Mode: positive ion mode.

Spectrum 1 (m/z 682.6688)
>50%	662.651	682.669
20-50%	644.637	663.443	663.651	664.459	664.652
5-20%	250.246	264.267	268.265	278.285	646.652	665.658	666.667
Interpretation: Best ion formula, uncertain: C43H88NO4+. Eluted at 6.5 min.

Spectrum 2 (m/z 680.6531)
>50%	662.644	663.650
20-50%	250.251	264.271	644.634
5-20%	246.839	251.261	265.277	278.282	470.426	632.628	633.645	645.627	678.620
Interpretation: Likely formula C43H85NO4 ([M+H]+, ion C43H86NO4+). Eluted at 6.2 min.
Annotated peaks: m/z 662.644 C43H84NO3+ (H2O lost) | m/z 644.634 C43H82NO2+ (2 H2O lost) | m/z 632.628 C42H82NO2+ (CH4O2 lost) | m/z 278.282 C19H36N+ | m/z 250.251 C17H32N+

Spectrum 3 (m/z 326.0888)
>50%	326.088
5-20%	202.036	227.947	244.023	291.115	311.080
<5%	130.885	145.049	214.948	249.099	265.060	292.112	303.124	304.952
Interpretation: Composition C18H14ClFN3+; not identified further. A better scan would help confirm this. Eluted at 3.1 min.

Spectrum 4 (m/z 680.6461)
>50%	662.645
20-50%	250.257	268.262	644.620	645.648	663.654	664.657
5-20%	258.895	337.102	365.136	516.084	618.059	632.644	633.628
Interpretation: Neutral losses: 2 H2O to 644.620, CH4S to 632.644. Eluted at 6.2 min.

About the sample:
Acquired on: maXis
Study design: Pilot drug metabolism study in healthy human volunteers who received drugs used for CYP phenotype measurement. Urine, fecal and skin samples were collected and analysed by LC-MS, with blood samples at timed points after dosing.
Run type: blank
Project: DrugMetabolism
